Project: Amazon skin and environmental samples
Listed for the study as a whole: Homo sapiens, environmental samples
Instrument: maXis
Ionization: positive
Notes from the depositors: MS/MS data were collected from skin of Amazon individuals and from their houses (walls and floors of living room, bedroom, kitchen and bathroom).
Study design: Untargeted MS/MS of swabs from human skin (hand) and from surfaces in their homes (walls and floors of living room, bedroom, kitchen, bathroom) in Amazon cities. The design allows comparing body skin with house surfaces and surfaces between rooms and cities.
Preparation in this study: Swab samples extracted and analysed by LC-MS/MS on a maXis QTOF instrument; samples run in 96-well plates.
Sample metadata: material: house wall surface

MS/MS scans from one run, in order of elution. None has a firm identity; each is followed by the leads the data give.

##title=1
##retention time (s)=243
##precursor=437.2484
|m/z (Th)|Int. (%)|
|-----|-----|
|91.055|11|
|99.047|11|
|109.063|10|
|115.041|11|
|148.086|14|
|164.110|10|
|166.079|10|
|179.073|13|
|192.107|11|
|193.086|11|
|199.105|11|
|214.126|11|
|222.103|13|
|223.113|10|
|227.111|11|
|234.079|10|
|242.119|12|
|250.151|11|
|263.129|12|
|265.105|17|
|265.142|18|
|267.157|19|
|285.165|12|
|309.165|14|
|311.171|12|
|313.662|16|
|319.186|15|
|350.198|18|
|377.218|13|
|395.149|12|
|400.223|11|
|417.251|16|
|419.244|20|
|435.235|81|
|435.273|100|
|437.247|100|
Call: By mass alone: 148.086 C8H10N3+, 91.055 C7H7+.

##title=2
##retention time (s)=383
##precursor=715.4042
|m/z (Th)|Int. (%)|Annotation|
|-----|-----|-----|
|95.084|8||
|117.069|11||
|117.087|10||
|125.094|19|C6H14NaO+|
|143.104|13||
|163.143|8||
|171.112|10||
|175.115|8||
|180.093|8||
|203.114|8||
|216.184|7||
|217.143|8|C11H21O4+|
|227.127|14||
|245.193|8||
|273.182|8|C16H26NaO2+|
|276.209|8||
|277.175|12||
|309.220|7||
|355.221|8||
|372.168|11||
|375.247|8||
|397.225|12||
|401.217|8||
|414.260|8||
|415.235|15|C21H35O8+|
|444.360|9||
|451.331|7||
|455.374|100|C27H51O5+|
|456.374|32||
|457.375|7||
|465.338|9|C31H45O3+|
|473.254|8||
|581.360|10||
|713.375|13||
|713.440|32||
|713.538|8||
Call: Best ion formula, uncertain: C38H60NaO11+.
Possible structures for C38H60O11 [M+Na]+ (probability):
- CC(=O)OC1CC2(C)C3=C(CCC2C(C)(C)C1OC1OC(CO)C(O)C(O)C1O)C1(C)CC(=O)C(C)(C(C)C(C)C)C(C(=O)O)C1(C)CC3 0.10
- something else 0.90

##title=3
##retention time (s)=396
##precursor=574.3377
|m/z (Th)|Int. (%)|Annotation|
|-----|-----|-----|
|149.023|71|C8H5O3+|
|149.097|8|C10H13O+|
|150.024|8||
|171.106|4||
|171.114|4||
|197.118|4|C11H17O3+|
|205.086|56|C12H13O3+|
|206.088|10||
|216.144|4||
|225.074|4||
|227.127|7|C12H19O4+|
|228.143|4||
|253.074|5||
|261.047|5||
|275.212|4||
|279.160|100|C16H23O4+|
|280.163|19||
|289.118|4||
|293.209|13||
|295.203|7||
|297.185|4|C20H25O2+|
|297.238|4||
|301.141|29||
|302.147|12||
|307.138|4||
|371.244|8|C20H35O6+|
|397.215|6||
|415.241|11||
|417.239|4||
|430.275|4||
|437.213|18||
|437.706|6||
|539.196|4||
|542.335|5||
|556.425|5||
|571.396|5||
Call: [2M+NH4]+ of C16H22O4; a weak lead is Butyl isobutyl phthalate, CCCCOC(=O)c1ccccc1C(=O)OCC(C)C or something close to it. This ion alone may not settle the call.

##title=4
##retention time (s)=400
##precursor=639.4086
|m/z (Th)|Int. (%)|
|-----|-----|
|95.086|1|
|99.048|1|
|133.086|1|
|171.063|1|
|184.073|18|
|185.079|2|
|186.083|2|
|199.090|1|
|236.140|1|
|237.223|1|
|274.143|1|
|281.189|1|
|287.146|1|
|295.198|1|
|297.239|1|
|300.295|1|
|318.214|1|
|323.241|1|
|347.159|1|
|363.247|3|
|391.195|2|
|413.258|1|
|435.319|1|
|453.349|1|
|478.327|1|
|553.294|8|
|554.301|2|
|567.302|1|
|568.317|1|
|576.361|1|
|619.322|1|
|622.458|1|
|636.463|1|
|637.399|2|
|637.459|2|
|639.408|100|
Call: By mass alone: 133.086 C6H13O3+, 95.086 C7H11+.

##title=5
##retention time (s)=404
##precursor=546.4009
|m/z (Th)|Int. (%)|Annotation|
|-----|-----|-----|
|89.059|14||
|121.064|11|C8H9O+|
|133.085|35||
|165.090|11|C10H13O2+|
|171.103|5||
|177.113|20||
|185.132|5|C14H17+|
|191.145|8||
|193.155|5||
|194.132|5||
|209.042|5||
|209.114|8||
|243.172|7||
|245.193|5||
|247.208|22||
|248.207|7||
|251.164|6|C15H23O3+|
|279.153|5||
|291.232|22|C19H31O2+|
|292.231|6||
|311.266|6||
|329.173|5||
|360.211|5||
|403.235|12||
|439.325|6|C22H47O8+|
|441.332|6||
|467.365|5||
|487.301|10||
|488.299|5||
|527.369|6||
|529.372|61|C29H53O8+|
|530.375|20||
|531.355|7||
|531.385|10||
|543.367|6||
|546.399|100|precursor|
Call: C29H56NO8+; most likely C29H52O8 as [M+NH4]+. No structure assigned. Class: Phenol ethers.
Possible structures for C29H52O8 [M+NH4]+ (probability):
- CCCCCCCCCc1ccc(OCCOCCOCCOCCOCCOCCOCCO)cc1 0.45
- something else 0.55

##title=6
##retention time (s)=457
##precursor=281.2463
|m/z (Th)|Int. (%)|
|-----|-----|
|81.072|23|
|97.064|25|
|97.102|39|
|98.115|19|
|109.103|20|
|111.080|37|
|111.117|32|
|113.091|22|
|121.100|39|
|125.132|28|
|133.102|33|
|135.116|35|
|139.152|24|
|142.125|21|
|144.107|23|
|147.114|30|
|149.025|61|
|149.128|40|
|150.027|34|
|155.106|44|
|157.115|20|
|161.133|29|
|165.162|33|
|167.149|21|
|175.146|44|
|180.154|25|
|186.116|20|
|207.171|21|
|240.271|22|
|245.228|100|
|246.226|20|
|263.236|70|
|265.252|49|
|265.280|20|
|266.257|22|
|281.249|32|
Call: Best ion formula, uncertain: C18H33O2+. Some main peaks are unassigned, so the spectrum may be mixed.

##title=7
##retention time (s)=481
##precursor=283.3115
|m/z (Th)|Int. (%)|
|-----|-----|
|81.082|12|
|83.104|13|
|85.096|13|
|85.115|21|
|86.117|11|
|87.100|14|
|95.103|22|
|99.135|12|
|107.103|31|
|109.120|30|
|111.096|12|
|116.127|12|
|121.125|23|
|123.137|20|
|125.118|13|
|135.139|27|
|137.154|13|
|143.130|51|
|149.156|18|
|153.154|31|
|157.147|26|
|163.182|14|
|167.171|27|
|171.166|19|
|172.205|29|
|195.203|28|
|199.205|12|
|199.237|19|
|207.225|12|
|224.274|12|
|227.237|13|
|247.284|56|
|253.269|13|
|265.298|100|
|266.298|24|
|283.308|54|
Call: By mass alone: 172.205 C11H26N+.

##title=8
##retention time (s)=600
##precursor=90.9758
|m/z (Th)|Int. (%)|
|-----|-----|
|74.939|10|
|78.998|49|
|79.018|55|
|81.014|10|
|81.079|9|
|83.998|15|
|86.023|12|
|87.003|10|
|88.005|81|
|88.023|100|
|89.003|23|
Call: No annotation.
